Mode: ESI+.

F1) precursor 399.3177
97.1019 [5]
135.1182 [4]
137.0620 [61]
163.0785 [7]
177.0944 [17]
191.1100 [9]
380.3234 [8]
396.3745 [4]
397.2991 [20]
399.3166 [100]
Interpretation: Fragments with one fitting formula: 135.1182 C10H15+, 97.1019 C7H13+. No formula scored well. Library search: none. RT = 8.4 min

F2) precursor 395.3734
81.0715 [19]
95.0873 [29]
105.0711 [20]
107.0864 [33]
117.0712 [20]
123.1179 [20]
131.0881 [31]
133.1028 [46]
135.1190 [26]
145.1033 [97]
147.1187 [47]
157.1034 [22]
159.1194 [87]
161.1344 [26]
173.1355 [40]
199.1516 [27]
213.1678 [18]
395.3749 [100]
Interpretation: Fragments with one fitting formula: 123.1179 C9H15+, 107.0864 C8H11+, 95.0873 C7H11+, 81.0715 C6H9+. No formula scored well. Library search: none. RT = 9.2 min

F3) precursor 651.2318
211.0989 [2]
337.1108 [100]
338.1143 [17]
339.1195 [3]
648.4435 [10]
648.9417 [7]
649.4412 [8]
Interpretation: Ranked ion formulas (unconfirmed): C31H39O15+ 0.21. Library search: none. RT = 8.6 min

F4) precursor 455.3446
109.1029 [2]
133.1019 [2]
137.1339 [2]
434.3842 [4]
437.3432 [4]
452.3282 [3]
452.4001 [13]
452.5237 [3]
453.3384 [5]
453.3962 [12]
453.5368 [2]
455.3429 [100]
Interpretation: Fragments with one fitting formula: 137.1339 C10H17+, 109.1029 C8H13+. No formula scored well. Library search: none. RT = 8.4 min

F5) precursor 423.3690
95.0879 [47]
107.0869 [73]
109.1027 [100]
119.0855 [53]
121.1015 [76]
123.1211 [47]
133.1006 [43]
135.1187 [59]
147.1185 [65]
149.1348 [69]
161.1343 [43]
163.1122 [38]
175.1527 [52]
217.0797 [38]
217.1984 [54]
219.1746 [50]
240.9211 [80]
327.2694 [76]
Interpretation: Fragments with one fitting formula: 135.1187 C10H15+, 109.1027 C8H13+, 107.0869 C8H11+. No formula scored well. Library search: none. RT = 9.3 min

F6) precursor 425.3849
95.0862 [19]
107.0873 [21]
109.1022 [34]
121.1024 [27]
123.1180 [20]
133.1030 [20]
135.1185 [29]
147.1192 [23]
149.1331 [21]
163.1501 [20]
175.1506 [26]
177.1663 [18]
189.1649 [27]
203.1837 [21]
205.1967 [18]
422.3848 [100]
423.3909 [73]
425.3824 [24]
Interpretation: Fragments with one fitting formula: 163.1501 C12H19+, 149.1331 C11H17+, 135.1185 C10H15+, 123.1180 C9H15+, 121.1024 C9H13+, 109.1022 C8H13+, 107.0873 C8H11+, 95.0862 C7H11+. No formula scored well. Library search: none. RT = 9.1 min

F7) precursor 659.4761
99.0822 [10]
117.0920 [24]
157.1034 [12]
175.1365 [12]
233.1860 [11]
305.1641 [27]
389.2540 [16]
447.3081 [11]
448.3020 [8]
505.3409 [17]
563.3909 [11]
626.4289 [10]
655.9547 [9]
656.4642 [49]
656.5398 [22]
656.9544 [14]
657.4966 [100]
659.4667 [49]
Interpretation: Fragments with one fitting formula: 99.0822 C6H11O+. No formula scored well. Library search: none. RT = 8.7 min

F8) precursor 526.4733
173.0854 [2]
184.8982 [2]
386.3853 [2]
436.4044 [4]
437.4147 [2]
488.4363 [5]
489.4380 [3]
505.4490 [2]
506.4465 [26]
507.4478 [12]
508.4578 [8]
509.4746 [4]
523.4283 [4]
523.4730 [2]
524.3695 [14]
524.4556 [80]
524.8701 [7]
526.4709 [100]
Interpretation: Ranked ion formulas (unconfirmed): C34H60N3O+ 0.17. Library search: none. RT = 8.8 min

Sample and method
Organism: Homo sapiens
Instrument: impact
Study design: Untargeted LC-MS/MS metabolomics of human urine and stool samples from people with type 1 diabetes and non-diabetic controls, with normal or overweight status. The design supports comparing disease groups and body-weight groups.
This injection: method: C18 RP-UHPLC, positive mode, Bruker Maxis Impact; material: Urine
Dataset: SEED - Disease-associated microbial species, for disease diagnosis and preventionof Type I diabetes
